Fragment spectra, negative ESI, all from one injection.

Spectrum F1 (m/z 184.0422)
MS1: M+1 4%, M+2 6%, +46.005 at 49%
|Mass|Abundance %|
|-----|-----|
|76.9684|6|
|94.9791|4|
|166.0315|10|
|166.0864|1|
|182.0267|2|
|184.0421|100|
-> Precursor loses H2O to 166.0315. Tentative composition C8H10NO2S-. Another ion of the same compound would help confirm this. Elutes at 706 s. CE 30.

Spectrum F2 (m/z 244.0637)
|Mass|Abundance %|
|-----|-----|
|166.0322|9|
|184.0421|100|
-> Precursor loses C2H4O2 to 184.0421. Tentative composition C10H14NO4S-. A better scan would help confirm this. (p = 0.88). Elutes at 708 s. CE 30.

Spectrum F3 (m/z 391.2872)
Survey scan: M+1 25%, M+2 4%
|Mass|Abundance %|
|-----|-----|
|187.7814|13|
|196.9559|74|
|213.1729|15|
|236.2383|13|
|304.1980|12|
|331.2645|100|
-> Precursor loses C2H4O2 to 331.2645. Tentative composition C21H43O4S-. A better scan would help confirm this. Much of the strong signal is not assigned to this ion. Elutes at 709 s. CE 30.

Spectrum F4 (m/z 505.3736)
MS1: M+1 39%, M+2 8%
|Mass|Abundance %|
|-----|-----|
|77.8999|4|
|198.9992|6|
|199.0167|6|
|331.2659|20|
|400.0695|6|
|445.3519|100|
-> Precursor loses C2H4O2 to 445.3519. Tentative composition C27H53O8-. A better scan would help confirm this. (p = 0.88). Elutes at 709 s. CE 30.

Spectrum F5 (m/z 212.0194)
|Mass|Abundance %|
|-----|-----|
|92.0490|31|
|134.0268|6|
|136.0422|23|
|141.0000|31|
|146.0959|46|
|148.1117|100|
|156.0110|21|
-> Formula: undetermined. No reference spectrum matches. The spectrum may be mixed. Elutes at 709 s. CE 30.

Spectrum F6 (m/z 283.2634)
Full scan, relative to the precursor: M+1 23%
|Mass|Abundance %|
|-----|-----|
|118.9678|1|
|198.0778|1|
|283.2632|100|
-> The ion is C18H35O2-. A better scan would help confirm this. Elutes at 710 s. CE 30.

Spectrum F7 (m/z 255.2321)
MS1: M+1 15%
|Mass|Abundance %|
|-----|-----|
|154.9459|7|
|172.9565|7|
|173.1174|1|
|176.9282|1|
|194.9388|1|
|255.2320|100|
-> Tentative composition C16H31O2-. Elutes at 711 s. CE 30.

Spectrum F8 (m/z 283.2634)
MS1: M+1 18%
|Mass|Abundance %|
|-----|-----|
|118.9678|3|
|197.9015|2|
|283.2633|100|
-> Tentative composition C18H35O2-. Elutes at 712 s. CE 30.

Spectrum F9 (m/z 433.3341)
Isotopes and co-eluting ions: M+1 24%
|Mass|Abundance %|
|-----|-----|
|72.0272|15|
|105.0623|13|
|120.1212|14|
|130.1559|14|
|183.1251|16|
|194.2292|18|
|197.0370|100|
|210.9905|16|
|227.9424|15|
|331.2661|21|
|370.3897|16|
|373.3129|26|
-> Precursor loses C2H4O2 to 373.3129. Candidate ion formulas, none certain: C24H49O4S- (score 0.16, explains 36%). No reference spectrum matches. Elutes at 715 s. CE 30.

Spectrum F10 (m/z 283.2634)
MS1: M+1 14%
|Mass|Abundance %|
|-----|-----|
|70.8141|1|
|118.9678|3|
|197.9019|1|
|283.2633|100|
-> Tentative composition C18H35O2-. Elutes at 715 s. CE 30.

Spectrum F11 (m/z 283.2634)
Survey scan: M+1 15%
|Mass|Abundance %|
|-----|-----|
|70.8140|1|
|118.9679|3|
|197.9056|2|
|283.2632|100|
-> Tentative composition C18H35O2-. Elutes at 718 s. CE 30.

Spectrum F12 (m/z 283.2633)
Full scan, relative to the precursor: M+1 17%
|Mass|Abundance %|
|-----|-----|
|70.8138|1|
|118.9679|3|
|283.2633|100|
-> The ion is C18H35O2-. A better scan would help confirm this. Elutes at 723 s. CE 30.

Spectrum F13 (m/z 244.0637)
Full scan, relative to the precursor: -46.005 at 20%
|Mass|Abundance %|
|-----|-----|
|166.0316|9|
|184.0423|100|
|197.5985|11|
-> Precursor loses C2H4O2 to 184.0423. The ion is C10H14NO4S-. A better scan would help confirm this. (p = 0.93). Elutes at 724 s. CE 30.

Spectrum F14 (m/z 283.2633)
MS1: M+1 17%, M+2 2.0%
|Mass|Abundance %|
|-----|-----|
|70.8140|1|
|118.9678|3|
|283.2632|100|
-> The ion is C18H35O2-. A better scan would help confirm this. Elutes at 728 s. CE 30.

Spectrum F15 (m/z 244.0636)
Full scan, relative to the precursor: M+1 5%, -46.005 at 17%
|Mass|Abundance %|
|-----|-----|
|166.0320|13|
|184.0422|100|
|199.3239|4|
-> Precursor loses C2H4O2 to 184.0422. Tentative composition C10H14NO4S-. A better scan would help confirm this. (p = 0.86). Elutes at 729 s. CE 30.

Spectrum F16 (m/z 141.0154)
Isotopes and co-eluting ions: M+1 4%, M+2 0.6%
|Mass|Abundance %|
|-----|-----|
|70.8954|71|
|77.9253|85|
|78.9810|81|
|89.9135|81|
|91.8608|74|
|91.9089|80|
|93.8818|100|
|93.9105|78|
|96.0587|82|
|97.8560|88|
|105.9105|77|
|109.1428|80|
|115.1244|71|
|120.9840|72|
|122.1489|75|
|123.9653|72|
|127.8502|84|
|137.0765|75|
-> Likely inorganic or metal-containing ion. (p = 0.65). Elutes at 732 s. CE 30.

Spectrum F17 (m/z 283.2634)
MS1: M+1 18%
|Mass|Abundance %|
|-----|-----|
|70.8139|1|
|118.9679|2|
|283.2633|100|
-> The ion is C18H35O2-. A better scan would help confirm this. Elutes at 733 s. CE 30.

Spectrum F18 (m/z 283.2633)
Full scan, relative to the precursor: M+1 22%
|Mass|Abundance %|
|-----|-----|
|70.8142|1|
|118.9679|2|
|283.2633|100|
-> The ion is C18H35O2-. A better scan would help confirm this. Elutes at 740 s. CE 30.

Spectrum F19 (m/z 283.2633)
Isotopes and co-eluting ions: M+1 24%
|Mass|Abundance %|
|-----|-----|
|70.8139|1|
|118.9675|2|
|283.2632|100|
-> The ion is C18H35O2-. A better scan would help confirm this. Elutes at 743 s. CE 30.

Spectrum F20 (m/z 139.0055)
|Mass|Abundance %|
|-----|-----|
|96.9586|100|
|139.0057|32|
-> Precursor loses C3H6 to 96.9586. C3H7O4S-; most likely C3H8O4S as [M-H]-. No structure assigned. A better scan would help confirm this. (p = 0.86). Elutes at 743 s. CE 30.
Chance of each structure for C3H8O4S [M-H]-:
propan-2-yl hydrogen sulfate, CC(C)OS(=O)(=O)O: 21%
propyl hydrogen sulfate, CCCOS(=O)(=O)O: 15%
other: 64%

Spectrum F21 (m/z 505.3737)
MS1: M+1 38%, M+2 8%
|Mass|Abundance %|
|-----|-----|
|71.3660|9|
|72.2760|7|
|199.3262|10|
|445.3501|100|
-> Precursor loses C2H4O2 to 445.3501. The ion is C27H53O8-. A better scan would help confirm this. (p = 0.91). Elutes at 744 s. CE 30.

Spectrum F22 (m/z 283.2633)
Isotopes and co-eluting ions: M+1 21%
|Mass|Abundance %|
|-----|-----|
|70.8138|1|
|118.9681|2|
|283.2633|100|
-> The ion is C18H35O2-. A better scan would help confirm this. Elutes at 746 s. CE 30.

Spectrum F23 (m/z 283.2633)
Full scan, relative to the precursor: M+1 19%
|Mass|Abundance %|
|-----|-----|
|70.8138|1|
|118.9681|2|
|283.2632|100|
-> The ion is C18H35O2-. A better scan would help confirm this. Elutes at 748 s. CE 30.

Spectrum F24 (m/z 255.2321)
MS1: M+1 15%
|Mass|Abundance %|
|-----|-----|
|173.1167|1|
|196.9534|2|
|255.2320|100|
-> Tentative composition C16H31O2-. A better scan would help confirm this. Elutes at 749 s. CE 30.

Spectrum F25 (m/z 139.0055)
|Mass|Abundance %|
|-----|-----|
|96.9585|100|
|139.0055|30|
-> Precursor loses C3H6 to 96.9585. C3H7O4S-; most likely C3H8O4S as [M-H]-. No structure assigned. Class: Organic sulfuric acids and derivatives. A better scan would help confirm this. (p = 0.89). Elutes at 750 s. CE 30.
Chance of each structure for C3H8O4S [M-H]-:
propan-2-yl hydrogen sulfate, CC(C)OS(=O)(=O)O: 21%
propyl hydrogen sulfate, CCCOS(=O)(=O)O: 15%
other: 64%

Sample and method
Organism: Homo sapiens
Mass spectrometer: Thermo Q Exactive Plus Orbitrap
Preparation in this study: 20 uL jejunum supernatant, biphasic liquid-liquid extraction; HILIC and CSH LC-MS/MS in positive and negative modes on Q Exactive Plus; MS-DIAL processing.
Sample metadata: method: CSH, negative mode; time: time point 14; material: jejunum lumen supernatant; factor: Time point 14
Data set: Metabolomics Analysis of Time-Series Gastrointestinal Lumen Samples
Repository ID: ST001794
